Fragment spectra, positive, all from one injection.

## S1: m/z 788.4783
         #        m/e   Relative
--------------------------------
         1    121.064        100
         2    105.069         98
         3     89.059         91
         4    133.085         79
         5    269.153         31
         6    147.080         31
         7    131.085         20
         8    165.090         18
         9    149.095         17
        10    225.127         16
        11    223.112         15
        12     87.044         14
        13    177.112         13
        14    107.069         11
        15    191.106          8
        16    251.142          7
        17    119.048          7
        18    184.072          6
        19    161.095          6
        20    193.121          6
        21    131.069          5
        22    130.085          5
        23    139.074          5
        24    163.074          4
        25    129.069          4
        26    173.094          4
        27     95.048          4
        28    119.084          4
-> C40H70NO14+; most likely C40H66O14 as [M+NH4]+. No structure assigned. (p = 0.79). RT 8.8 min.
Fragment ions: 87.044 = C4H7O2+ | 89.059 = C4H9O2+ | 105.069 = C8H9+ | 107.069 = C4H11O3+ | 119.048 = C8H7O+ | 121.064 = C8H9O+ | 131.069 = C6H11O3+ | 131.085 = C10H11+ | 133.085 = C6H13O3+ | 139.074 = C8H11O2+ | 147.080 = C10H11O+ | 149.095 = C10H13O+ | 161.095 = C11H13O+ | 163.074 = C10H11O2+ | 165.090 = C10H13O2+ | 177.112 = C8H17O4+ | 191.106 = C12H15O2+ | 193.121 = C12H17O2+ | 225.127 = C16H17O+ | 251.142 = C18H19O+ | 269.153 = C18H21O2+

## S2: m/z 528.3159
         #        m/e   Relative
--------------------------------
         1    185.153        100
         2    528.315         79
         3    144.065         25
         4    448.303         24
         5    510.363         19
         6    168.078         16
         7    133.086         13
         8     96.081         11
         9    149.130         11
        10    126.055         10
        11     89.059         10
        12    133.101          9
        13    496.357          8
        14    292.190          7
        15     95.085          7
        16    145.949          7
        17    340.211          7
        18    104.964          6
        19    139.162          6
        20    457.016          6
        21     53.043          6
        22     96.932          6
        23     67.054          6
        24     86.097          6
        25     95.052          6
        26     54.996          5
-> Best ion formula, uncertain: C27H46NO9+. (p = 0.59). RT 8.8 min.
Fragment ions: 67.054 = C5H7+ | 86.097 = C5H12N+ | 89.059 = C4H9O2+ | 95.085 = C7H11+ | 96.081 = C6H10N+ | 126.055 = C6H8NO2+ | 133.086 = C6H13O3+ | 133.101 = C10H13+ | 144.065 = C6H10NO3+ | 185.153 = C11H21O2+ | 292.190 = C17H26NO3+ | 340.211 = C18H30NO5+ (loss of C9H16O4) | 448.303 = C26H42NO5+ (loss of CH4O4) | 528.315 = C27H46NO9+ precursor

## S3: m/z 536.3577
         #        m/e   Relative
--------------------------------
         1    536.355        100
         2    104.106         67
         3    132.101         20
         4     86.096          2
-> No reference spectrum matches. Formula candidates: C30H50NO7+ 0.90. If right, neutral C30H49NO7, [M+H]+. Under C30H50NO7+: assigned ions: 132.101 C6H14NO2+, 104.106 C5H14NO+. RT 8.8 min.

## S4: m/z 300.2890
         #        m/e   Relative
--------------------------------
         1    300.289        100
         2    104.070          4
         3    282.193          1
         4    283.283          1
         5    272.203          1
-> C18H38NO2+; most likely C18H37NO2 as [M+H]+. No structure assigned. (p = 0.72). RT 8.9 min.
Fragment ions: 104.070 = C4H10NO2+ (loss of C14H28) | 300.289 = C18H38NO2+ precursor

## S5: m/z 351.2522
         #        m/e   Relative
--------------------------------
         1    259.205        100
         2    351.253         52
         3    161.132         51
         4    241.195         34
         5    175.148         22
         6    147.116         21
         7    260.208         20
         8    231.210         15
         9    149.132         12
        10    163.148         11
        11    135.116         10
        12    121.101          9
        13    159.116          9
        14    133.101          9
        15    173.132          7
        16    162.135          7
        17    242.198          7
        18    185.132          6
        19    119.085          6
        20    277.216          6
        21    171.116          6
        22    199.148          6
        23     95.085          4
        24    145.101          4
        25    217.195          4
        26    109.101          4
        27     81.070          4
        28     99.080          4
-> Likely the lipid MG 18:4 (C21H34O4, [M+H]+). (p = 0.73). RT 8.9 min.
Fragment ions: 95.085 = C7H11+ | 119.085 = C9H11+ | 121.101 = C9H13+ | 133.101 = C10H13+ | 135.116 = C10H15+ | 145.101 = C11H13+ | 147.116 = C11H15+ | 149.132 = C11H17+ | 159.116 = C12H15+ (loss of C9H20O4) | 161.132 = C12H17+ (loss of C9H18O4) | 163.148 = C12H19+ (loss of C9H16O4) | 171.116 = C13H15+ (loss of C8H20O4) | 173.132 = C13H17+ (loss of C8H18O4) | 175.148 = C13H19+ (loss of C8H16O4) | 185.132 = C14H17+ (loss of C7H18O4) | 217.195 = C16H25+ (loss of C5H10O4) | 231.210 = C17H27+ (loss of C4H8O4) | 241.195 = C18H25+ (loss of C3H10O4) | 259.205 = C18H27O+ (loss of C3H8O3) | 277.216 = C18H29O2+ (loss of C3H6O2) | 351.253 = C21H35O4+ precursor

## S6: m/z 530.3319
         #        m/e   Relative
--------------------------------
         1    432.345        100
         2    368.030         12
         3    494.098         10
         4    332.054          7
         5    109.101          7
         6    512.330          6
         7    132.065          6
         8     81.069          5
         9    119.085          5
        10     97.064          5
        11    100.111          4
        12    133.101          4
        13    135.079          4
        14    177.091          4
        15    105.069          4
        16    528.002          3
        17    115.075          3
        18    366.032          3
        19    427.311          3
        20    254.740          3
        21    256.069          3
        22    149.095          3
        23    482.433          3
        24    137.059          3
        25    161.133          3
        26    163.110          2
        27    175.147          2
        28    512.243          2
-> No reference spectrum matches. Formula: undetermined. Fragments with one fitting formula: 132.065 C5H10NO3+, 109.101 C8H13+, 81.069 C6H9+. RT 9.0 min.

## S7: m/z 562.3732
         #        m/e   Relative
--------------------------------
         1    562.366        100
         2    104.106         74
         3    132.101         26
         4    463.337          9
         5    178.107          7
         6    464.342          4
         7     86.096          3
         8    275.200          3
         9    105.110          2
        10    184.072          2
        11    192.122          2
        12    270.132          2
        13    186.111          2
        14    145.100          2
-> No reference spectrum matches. Formula: undetermined. Fragments with one fitting formula: 132.101 C6H14NO2+, 104.106 C5H14NO+. Commonly read as 104.106 (choline), though other structures fit. RT 9.0 min.

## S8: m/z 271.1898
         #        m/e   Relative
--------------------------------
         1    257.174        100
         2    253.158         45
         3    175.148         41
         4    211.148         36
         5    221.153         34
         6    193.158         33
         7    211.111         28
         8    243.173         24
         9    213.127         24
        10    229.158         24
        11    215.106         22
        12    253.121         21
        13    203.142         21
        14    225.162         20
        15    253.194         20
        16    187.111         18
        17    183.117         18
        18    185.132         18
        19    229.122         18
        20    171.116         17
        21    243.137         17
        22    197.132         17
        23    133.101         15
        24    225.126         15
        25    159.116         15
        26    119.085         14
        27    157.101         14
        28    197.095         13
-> Best ion formula, uncertain: C15H27O4+. The call may need more than this one scan. (p = 0.62). RT 9.0 min.
Fragment ions: 119.085 = C9H11+ (loss of C6H16O4) | 133.101 = C10H13+ (loss of C5H14O4) | 157.101 = C12H13+ (loss of C3H14O4) | 159.116 = C12H15+ (loss of C3H12O4) | 171.116 = C13H15+ (loss of C2H12O4) | 175.148 = C13H19+ (loss of C2H8O4) | 183.117 = C14H15+ (loss of CH12O4) | 185.132 = C14H17+ (loss of CH10O4) | 187.111 = C13H15O+ (loss of C2H12O3) | 193.158 = C13H21O+ (loss of C2H6O3) | 203.142 = C14H19O+ (loss of CH8O3) | 221.153 = C14H21O2+ (loss of CH6O2) | 257.174 = C14H25O4+ (loss of CH2)

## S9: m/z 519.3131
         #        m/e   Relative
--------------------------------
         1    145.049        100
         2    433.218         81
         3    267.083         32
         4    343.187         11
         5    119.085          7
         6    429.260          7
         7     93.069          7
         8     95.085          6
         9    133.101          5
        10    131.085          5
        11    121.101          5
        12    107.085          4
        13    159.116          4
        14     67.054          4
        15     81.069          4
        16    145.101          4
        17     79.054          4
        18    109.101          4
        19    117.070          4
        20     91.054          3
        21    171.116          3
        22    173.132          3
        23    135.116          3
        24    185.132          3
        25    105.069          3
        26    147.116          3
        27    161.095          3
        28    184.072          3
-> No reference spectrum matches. Formula: undetermined. Fragments with one fitting formula: 145.049 C6H9O4+, 133.101 C10H13+, 131.085 C10H11+, 119.085 C9H11+, 95.085 C7H11+, 93.069 C7H9+. RT 9.1 min.

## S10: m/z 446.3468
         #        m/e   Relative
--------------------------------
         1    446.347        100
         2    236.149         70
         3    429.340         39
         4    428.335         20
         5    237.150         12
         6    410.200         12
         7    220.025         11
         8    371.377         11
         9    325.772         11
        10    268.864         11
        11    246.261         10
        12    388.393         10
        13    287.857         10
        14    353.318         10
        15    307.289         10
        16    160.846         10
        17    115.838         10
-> Best ion formula, uncertain: C24H48NO6+. RT 9.1 min.

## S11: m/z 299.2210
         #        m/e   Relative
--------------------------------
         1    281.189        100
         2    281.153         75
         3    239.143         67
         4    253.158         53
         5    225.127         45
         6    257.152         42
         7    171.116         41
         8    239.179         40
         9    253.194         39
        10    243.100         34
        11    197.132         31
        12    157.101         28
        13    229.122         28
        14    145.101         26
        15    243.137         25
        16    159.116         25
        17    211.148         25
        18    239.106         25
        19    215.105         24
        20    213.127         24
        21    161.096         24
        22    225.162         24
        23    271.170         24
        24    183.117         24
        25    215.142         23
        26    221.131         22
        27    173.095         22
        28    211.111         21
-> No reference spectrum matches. Formula: undetermined. RT 9.1 min.

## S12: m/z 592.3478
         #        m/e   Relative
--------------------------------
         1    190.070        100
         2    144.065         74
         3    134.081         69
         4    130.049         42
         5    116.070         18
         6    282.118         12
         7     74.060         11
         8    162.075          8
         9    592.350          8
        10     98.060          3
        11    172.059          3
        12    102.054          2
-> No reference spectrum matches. Formula candidates: C32H50NO9+ 0.80. Under C32H50NO9+: fragment formulas: 282.118 C10H20NO8+, 190.070 C7H12NO5+, 162.075 C6H12NO4+. RT 9.1 min.

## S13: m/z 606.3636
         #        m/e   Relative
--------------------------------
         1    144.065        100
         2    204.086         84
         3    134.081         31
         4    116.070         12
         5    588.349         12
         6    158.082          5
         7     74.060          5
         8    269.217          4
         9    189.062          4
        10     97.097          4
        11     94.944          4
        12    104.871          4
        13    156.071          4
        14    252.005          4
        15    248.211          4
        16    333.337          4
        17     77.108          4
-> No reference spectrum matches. Formula candidates: C33H52NO9+ 0.89. If right, neutral C33H51NO9, [M+H]+. Under C33H52NO9+: main product ions: 588.349 C33H50NO8+, 204.086 C8H14NO5+, 144.065 C6H10NO3+, 134.081 C5H12NO3+, 116.070 C5H10NO2+, 74.060 C3H8NO+. RT 9.1 min.

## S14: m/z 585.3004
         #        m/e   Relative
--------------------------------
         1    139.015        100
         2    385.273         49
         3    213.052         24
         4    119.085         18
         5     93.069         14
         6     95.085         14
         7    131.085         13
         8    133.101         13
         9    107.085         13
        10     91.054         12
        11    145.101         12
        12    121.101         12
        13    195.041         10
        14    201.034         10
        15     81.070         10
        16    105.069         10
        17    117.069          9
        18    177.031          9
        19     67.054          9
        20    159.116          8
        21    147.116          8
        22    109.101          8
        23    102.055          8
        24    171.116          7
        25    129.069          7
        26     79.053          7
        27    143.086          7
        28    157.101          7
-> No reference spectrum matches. Formula: undetermined. Fragments with one fitting formula: 171.116 C13H15+, 159.116 C12H15+, 157.101 C12H13+, 147.116 C11H15+, 145.101 C11H13+, 143.086 C11H11+, 133.101 C10H13+, 131.085 C10H11+, 129.069 C10H9+, 121.101 C9H13+, 119.085 C9H11+, 117.069 C9H9+, 109.101 C8H13+, 107.085 C8H11+, 105.069 C8H9+, 102.055 C4H8NO2+, 95.085 C7H11+, 93.069 C7H9+, 91.054 C7H7+, 81.070 C6H9+, 79.053 C6H7+, 67.054 C5H7+. RT 9.2 min.

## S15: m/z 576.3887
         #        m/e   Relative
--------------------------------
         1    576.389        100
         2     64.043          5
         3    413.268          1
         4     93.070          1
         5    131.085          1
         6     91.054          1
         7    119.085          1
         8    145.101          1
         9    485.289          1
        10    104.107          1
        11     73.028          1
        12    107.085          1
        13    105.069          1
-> Best ion formula, uncertain: C33H54NO7+. This scan alone may not settle the call. (p = 0.80). RT 9.2 min.
Fragment ions: 73.028 = C3H5O2+ | 91.054 = C7H7+ | 93.070 = C7H9+ | 104.107 = C5H14NO+ | 105.069 = C8H9+ | 107.085 = C8H11+ | 119.085 = C9H11+ | 131.085 = C10H11+ | 145.101 = C11H13+ | 413.268 = C26H37O4+ (loss of C7H17NO3) | 576.389 = C33H54NO7+ precursor

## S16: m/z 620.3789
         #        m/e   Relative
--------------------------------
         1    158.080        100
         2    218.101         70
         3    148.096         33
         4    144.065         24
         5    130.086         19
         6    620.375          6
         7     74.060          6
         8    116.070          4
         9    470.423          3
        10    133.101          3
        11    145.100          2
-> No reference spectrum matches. Formula candidates: C34H54NO9+ 0.68. Under C34H54NO9+: assigned ions: 218.101 C9H16NO5+, 158.080 C7H12NO3+. RT 9.3 min.

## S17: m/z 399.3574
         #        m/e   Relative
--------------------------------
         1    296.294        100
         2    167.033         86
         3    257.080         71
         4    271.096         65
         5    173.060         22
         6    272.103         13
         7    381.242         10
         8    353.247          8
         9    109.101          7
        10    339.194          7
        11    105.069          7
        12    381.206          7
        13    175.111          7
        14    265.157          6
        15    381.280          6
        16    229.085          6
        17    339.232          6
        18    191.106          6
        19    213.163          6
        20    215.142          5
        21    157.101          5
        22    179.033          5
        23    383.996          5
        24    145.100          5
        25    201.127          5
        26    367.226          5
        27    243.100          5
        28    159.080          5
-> [M+H]+ of C23H46N2O3; a weak lead is pendecamaine, CCCCCCCCCCCCCCCC(=O)NCCC[N+](C)(C)CC(=O)[O-] or something close to it. RT 9.3 min.

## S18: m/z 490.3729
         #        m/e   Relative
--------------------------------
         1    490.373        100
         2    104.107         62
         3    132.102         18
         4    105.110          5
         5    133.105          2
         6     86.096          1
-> [M+H]+ of C26H51NO7; probably LDGCC 16:0, CCCCCCCCCCCCCCCC(=O)OCC(O)COC(OCC[N+](C)(C)C)C(=O)[O-] or a near isomer. (p = 0.84). RT 9.3 min.
Ranked candidates for C26H51NO7 [M+H]+: 0.84 LDGCC 16:0, CCCCCCCCCCCCCCCC(=O)OCC(O)COC(OCC[N+](C)(C)C)C(=O)[O-] | 0.16 none of these
Fragment ions: 104.107 = C5H14NO+ | 132.102 = C6H14NO2+ | 490.373 = C26H52NO7+ precursor

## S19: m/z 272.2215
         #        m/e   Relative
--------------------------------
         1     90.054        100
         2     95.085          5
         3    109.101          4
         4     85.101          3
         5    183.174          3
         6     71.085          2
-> [M+H]+ of C15H29NO3; probably 2-(dodecanoylamino)propanoic acid, CCCCCCCCCCCC(=O)NC(C)C(=O)O or a near isomer. Likely class: Carboxylic acids and derivatives. (p = 0.83). RT 9.3 min.
Ranked candidates for C15H29NO3 [M+H]+: 0.41 2-(dodecanoylamino)propanoic acid, CCCCCCCCCCCC(=O)NC(C)C(=O)O | 0.17 N-Dodecanoyl-N-methylglycine, CCCCCCCCCCCC(=O)N(C)CC(=O)O | 0.42 none of these
Fragment ions: 90.054 = C3H8NO2+ (loss of C12H22O) | 95.085 = C7H11+ (loss of C8H19NO3) | 109.101 = C8H13+ (loss of C7H17NO3)

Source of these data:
Source given for the study: environmental samples
Acquired on: LTQ Orbitrap Elite
This injection: setting: coastal pier, diel sampling; method: positive mode DDA LC-MS/MS, LTQ Orbitrap Elite; material: seawater dissolved organic matter; extract: PPL solid-phase extraction
Data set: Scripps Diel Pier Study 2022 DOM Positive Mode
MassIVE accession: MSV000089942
